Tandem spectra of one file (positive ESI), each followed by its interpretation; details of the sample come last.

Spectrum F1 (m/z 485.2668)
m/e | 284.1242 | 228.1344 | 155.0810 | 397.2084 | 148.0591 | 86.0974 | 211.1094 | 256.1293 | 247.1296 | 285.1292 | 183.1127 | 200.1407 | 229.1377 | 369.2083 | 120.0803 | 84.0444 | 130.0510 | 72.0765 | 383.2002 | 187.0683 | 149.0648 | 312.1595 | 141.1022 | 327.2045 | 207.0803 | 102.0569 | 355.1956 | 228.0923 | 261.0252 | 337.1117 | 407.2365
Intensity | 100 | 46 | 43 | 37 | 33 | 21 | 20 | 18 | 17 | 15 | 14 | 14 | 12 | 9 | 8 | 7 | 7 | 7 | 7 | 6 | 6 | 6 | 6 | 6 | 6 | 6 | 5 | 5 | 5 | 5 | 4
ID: By mass alone: 141.1022 C7H13N2O+, 84.0444 C4H6NO+. It comes off at 237 s.

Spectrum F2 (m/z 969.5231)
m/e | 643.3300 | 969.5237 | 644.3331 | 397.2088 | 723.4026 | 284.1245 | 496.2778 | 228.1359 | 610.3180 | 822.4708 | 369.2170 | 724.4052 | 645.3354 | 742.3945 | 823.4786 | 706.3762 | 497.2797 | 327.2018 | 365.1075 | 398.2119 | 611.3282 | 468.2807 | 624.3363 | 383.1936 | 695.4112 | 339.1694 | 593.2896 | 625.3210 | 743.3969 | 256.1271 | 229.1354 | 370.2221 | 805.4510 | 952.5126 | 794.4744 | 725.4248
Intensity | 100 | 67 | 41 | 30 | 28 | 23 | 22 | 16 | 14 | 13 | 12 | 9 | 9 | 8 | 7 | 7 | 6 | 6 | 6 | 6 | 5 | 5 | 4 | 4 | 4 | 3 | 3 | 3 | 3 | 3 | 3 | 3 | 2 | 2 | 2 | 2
label | - | C43H73N10O15+ precursor | - | - | - | C12H18N3O5+ | - | - | - | - | - | - | - | - | C35H67N8O14+ (C8H6N2O lost) | - | - | - | - | - | - | C21H42NO10+ | - | - | - | - | - | - | - | - | - | - | - | - | - | -
ID: [M+H]+ of C43H72N10O15; a weak lead is CCC(C)C(NC(=O)C(CCC(=O)O)NC(=O)CNC(=O)C1CCCN1C(=O)C(NC(=O)C(CC(N)=O)NC(=O)C(N)CC(C)C)C(C)C)C(=O)NC(C(=O)NC(CCC(=O)O)C(=O)O)C(C)C or something close to it. (p = 0.51). It comes off at 237 s.

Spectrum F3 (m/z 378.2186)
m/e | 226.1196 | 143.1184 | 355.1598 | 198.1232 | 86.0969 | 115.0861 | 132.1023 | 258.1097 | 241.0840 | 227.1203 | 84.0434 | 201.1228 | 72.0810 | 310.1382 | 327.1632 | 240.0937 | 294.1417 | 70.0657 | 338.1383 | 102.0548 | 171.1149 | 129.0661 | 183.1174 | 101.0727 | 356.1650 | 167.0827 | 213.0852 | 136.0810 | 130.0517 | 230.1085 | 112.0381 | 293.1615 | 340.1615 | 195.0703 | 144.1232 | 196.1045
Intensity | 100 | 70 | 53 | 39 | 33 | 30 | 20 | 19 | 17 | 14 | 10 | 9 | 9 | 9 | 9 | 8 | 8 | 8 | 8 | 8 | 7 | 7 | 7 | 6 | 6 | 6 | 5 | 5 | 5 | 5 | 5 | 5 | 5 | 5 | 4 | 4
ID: By mass alone: 143.1184 C7H15N2O+, 132.1023 C6H14NO2+, 129.0661 C5H9N2O2+, 102.0548 C4H8NO2+, 86.0969 C5H12N+, 72.0810 C4H10N+, 70.0657 C4H8N+. Commonly read as 86.0969 (leucine or isoleucine immonium), though other structures fit. It comes off at 240 s.

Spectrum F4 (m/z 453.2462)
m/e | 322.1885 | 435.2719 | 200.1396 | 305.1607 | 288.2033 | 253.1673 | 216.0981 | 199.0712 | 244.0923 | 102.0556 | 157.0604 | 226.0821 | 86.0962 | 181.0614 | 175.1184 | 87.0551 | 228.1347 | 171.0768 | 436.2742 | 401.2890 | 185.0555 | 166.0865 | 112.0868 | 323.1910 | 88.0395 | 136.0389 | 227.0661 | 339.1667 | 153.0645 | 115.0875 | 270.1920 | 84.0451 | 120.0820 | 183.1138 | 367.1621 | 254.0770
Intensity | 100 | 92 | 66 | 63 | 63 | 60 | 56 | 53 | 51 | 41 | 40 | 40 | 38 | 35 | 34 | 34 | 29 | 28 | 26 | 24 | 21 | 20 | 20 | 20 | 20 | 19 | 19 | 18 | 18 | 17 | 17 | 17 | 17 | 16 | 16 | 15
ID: By mass alone: 171.0768 C7H11N2O3+, 112.0868 C5H10N3+, 102.0556 C4H8NO2+, 88.0395 C3H6NO2+, 87.0551 C3H7N2O+, 86.0962 C5H12N+, 84.0451 C4H6NO+. Commonly read as 86.0962 (leucine or isoleucine immonium), 84.0451 (glutamate or glutamine fragment), though other structures fit. It comes off at 242 s.

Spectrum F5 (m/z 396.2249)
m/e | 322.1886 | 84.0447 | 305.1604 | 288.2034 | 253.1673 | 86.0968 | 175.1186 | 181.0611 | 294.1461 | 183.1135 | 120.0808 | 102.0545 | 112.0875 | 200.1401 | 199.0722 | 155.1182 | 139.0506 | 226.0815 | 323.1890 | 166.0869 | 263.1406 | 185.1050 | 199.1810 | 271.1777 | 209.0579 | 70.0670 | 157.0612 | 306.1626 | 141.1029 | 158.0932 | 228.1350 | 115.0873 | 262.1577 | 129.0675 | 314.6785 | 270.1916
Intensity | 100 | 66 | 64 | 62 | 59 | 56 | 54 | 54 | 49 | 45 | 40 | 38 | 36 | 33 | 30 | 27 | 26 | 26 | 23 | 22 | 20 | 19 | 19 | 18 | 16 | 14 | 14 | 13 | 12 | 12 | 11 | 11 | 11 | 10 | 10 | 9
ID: Formula candidates: C18H30N5O5+, score 0.27. Precursor loses C3H9NO2 to 305.1604. By mass alone: 166.0869 C9H12NO2+, 158.0932 C6H12N3O2+, 157.0612 C6H9N2O3+, 155.1182 C8H15N2O+, 141.1029 C7H13N2O+, 139.0506 C6H7N2O2+, 120.0808 C8H10N+, 115.0873 C5H11N2O+, 112.0875 C5H10N3+, 86.0968 C5H12N+, 84.0447 C4H6NO+. Commonly read as 120.0808 (phenylalanine immonium), 86.0968 (leucine or isoleucine immonium), 84.0447 (glutamate or glutamine fragment), though other structures fit. It comes off at 243 s.

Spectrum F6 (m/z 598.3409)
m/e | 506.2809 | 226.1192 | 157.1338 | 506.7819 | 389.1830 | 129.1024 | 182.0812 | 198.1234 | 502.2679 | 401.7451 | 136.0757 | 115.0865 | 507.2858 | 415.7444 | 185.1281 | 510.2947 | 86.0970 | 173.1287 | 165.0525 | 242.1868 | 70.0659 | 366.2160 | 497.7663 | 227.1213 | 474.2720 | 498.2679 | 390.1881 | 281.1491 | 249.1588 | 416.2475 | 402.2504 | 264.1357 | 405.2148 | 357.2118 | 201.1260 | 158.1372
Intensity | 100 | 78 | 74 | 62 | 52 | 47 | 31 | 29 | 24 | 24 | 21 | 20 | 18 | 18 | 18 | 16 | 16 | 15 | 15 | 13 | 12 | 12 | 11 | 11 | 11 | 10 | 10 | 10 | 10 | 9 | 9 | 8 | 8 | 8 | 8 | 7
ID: By mass alone: 173.1287 C8H17N2O2+, 157.1338 C8H17N2O+, 136.0757 C8H10NO+, 129.1024 C6H13N2O+, 115.0865 C5H11N2O+, 86.0970 C5H12N+. Commonly read as 136.0757 (tyrosine immonium), 86.0970 (leucine or isoleucine immonium), though other structures fit. It comes off at 244 s.

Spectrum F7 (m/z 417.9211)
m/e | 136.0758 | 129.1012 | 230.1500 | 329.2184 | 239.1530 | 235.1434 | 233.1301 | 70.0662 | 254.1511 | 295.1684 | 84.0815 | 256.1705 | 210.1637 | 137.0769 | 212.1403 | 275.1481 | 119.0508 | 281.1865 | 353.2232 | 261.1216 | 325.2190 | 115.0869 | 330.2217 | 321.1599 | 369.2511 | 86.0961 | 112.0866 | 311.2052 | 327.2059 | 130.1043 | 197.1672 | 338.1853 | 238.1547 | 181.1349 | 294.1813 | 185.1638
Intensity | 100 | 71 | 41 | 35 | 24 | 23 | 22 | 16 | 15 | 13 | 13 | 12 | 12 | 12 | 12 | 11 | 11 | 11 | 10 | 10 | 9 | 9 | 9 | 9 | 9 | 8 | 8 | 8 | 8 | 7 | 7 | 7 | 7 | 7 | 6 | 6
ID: By mass alone: 136.0758 C8H10NO+, 115.0869 C5H11N2O+, 112.0866 C5H10N3+, 86.0961 C5H12N+, 84.0815 C5H10N+. Commonly read as 136.0758 (tyrosine immonium), though other structures fit. It comes off at 245 s.

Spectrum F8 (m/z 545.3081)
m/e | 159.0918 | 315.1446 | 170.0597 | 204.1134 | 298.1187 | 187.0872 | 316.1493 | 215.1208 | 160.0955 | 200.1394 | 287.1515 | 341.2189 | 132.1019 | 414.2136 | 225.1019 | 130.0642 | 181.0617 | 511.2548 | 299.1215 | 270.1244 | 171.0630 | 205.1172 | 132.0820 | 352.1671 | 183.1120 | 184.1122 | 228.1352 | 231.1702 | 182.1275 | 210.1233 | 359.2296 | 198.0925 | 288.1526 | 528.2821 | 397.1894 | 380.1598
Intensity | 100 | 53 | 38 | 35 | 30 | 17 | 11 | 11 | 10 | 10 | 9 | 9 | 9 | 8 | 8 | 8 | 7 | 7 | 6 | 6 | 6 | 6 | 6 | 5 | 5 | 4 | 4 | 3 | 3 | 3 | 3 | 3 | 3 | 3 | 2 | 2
label | C10H11N2+ | - | C11H8NO+ | C11H14N3O+ | C16H16N3O3+ | C11H11N2O+ | - | - | - | C9H18N3O2+ | C15H19N4O2+ | C16H29N4O4+ | C6H14NO2+ | C21H28N5O4+ (C6H13NO2 lost) | C14H13N2O+ | - | C8H9N2O3+ | - | - | C15H16N3O2+ | - | - | C9H10N+ | C20H22N3O3+ (C7H19N3O3 lost) | - | C13H14N+ | - | - | - | - | - | - | - | - | - | -
ID: Ion C27H41N6O6+, likely [M+H]+ of C27H40N6O6; structure open. (p = 0.89). It comes off at 250 s.
Structure candidates for C27H40N6O6 [M+H]+, most likely first: CC(C)CC(NC(=O)C(NC(=O)C(CCC(N)=O)NC(=O)C(N)Cc1c[nH]c2ccccc12)C(C)C)C(=O)O (in silico), p=0.12; CCC(C)C(NC(=O)C(NC(=O)C(CCC(N)=O)NC(=O)C(N)Cc1c[nH]c2ccccc12)C(C)C)C(=O)O (in silico), p=0.07; not listed, p=0.81

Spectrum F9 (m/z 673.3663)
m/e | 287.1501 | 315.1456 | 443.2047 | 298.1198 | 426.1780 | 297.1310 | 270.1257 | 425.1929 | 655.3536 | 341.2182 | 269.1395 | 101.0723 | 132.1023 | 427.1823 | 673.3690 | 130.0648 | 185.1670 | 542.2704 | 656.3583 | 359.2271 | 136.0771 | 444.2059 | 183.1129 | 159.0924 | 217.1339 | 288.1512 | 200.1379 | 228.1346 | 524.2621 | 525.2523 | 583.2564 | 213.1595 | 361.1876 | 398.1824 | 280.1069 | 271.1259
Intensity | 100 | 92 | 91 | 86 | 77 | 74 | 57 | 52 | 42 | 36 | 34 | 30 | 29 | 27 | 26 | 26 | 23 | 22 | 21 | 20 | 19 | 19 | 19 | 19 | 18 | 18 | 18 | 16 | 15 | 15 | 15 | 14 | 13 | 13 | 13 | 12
label | - | - | C21H27N6O5+ | C16H16N3O3+ | C21H24N5O5+ | - | C17H18O3+• | - | - | - | - | - | C6H14NO2+ | - | C32H49N8O8+ precursor | C9H8N+ | - | - | - | C14H29N7O4+• | - | - | C9H15N2O2+ | C10H11N2+ | C13H17N2O+ | - | - | C10H18N3O3+ | C26H34N7O5+ (C6H15NO3 lost) | - | - | C11H21N2O2+ | - | - | - | -
ID: Ion C32H49N8O8+, likely [M+H]+ of C32H48N8O8; structure open. Class: Polypeptides. (p = 0.90). It comes off at 250 s.
Structure candidates for C32H48N8O8 [M+H]+, most likely first: CC(C)CC(NC(=O)C(NC(=O)C(CCC(N)=O)NC(=O)C(Cc1c[nH]c2ccccc12)NC(=O)C(N)CCC(N)=O)C(C)C)C(=O)O (in silico), p=0.12; not listed, p=0.88

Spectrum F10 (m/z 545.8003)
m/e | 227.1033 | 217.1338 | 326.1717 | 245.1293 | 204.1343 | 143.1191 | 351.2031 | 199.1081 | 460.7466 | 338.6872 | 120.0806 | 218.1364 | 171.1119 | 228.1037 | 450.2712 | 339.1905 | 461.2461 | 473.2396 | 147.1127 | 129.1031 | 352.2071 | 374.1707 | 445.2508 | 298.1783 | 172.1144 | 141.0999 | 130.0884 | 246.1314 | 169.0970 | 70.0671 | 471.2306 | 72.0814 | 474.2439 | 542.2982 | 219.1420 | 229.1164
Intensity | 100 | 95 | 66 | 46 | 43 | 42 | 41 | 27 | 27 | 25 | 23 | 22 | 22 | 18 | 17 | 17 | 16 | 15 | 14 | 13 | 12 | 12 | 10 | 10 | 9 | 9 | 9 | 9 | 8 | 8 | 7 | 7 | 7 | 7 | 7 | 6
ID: By mass alone: 147.1127 C6H15N2O2+, 120.0806 C8H10N+, 72.0814 C4H10N+. Commonly read as 120.0806 (phenylalanine immonium), though other structures fit. It comes off at 253 s.

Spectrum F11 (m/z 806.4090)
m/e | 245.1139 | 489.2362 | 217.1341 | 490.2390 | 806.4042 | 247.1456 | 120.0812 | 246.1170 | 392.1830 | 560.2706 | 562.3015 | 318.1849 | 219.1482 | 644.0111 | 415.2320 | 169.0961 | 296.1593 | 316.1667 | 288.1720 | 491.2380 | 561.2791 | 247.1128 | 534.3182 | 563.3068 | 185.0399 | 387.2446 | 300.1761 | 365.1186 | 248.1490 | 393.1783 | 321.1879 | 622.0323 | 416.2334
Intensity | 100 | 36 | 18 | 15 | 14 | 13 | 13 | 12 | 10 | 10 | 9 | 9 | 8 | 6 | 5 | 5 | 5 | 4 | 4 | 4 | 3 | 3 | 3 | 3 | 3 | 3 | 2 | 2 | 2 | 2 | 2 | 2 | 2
label | C10H17N2O5+ | C24H33N4O7+ | C13H17N2O+ | - | C41H56N7O10+ precursor | C14H19N2O2+ | C8H10N+ | - | - | C22H38N7O10+ | - | - | - | - | - | - | - | C17H22N3O3+ | - | - | - | - | - | - | - | - | - | - | - | - | - | - | -
ID: [M+H]+ of C41H55N7O10; a weak lead is CC(NC(=O)C(NC(=O)C(N)Cc1ccccc1)C(C)C)C(=O)N1CCCC1C(=O)NC(Cc1ccccc1)C(=O)N1CCCC1C(=O)NC(CCC(=O)O)C(=O)O or something close to it. (p = 0.59). It comes off at 254 s.
Structure candidates for C41H55N7O10 [M+H]+, most likely first: CC(NC(=O)C(NC(=O)C(N)Cc1ccccc1)C(C)C)C(=O)N1CCCC1C(=O)NC(Cc1ccccc1)C(=O)N1CCCC1C(=O)NC(CCC(=O)O)C(=O)O, p=0.59; not listed, p=0.41

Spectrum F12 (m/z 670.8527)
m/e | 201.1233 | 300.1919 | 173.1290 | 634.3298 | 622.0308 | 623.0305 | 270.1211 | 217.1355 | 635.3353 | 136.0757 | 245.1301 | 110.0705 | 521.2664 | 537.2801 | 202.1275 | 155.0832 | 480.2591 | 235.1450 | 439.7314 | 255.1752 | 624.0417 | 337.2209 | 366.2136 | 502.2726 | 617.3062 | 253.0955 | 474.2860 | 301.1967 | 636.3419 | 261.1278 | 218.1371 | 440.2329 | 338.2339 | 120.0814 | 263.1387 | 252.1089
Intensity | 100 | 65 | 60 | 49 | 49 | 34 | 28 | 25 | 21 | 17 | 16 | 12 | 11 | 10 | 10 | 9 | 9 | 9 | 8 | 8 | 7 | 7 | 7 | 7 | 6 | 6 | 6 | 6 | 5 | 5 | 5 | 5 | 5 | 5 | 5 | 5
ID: By mass alone: 173.1290 C8H17N2O2+, 136.0757 C8H10NO+, 120.0814 C8H10N+. Commonly read as 136.0757 (tyrosine immonium), though other structures fit. It comes off at 256 s.

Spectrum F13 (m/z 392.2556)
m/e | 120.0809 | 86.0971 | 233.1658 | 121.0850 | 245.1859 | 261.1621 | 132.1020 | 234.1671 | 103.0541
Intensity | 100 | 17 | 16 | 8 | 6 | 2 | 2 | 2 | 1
label | C8H10N+ | C5H12N+ | C14H21N2O+ (C7H13NO3 lost) | - | C12H25N2O3+ (C9H9NO lost) | - | - | - | -
ID: [M+H]+ of C21H33N3O4; a weak lead is Phe-Leu-Ile, CCC(C)C(NC(=O)C(CC(C)C)NC(=O)C(N)Cc1ccccc1)C(=O)O or something close to it. (p = 0.53). It comes off at 259 s.

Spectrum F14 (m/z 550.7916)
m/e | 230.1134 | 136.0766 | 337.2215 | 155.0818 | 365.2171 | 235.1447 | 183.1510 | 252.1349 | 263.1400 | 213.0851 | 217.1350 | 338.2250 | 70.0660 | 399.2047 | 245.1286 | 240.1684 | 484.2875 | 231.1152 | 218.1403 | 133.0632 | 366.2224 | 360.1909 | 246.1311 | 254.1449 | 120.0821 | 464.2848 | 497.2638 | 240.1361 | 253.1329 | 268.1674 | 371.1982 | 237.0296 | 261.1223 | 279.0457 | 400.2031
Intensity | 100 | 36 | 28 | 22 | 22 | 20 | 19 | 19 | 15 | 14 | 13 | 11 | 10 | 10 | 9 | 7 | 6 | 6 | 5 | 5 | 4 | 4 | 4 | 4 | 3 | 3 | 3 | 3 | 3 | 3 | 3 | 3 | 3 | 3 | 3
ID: By mass alone: 155.0818 C7H11N2O2+, 136.0766 C8H10NO+. Commonly read as 136.0766 (tyrosine immonium), though other structures fit. It comes off at 260 s.

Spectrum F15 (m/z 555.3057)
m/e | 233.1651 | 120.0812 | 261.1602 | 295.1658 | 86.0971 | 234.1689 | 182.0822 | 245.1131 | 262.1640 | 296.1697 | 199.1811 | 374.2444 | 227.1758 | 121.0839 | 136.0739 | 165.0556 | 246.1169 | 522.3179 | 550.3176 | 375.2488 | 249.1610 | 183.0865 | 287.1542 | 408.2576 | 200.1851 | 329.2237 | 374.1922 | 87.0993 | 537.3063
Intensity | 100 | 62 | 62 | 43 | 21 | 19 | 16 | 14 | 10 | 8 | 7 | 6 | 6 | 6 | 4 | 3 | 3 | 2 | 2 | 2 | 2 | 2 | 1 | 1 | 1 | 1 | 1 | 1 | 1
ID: By mass alone: 120.0812 C8H10N+, 86.0971 C5H12N+. Commonly read as 120.0812 (phenylalanine immonium), 86.0971 (leucine or isoleucine immonium), though other structures fit. It comes off at 264 s.

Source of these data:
Source given for the study: food metagenome
Acquired on: maXis
Preparation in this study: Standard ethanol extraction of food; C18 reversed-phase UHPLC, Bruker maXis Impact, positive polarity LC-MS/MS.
Sample metadata: food item: custard; method: C18 RP-UHPLC, positive polarity, maXis Impact; material: food; extract: ethanol
Dataset: GFOP - Food - Plate9 complex
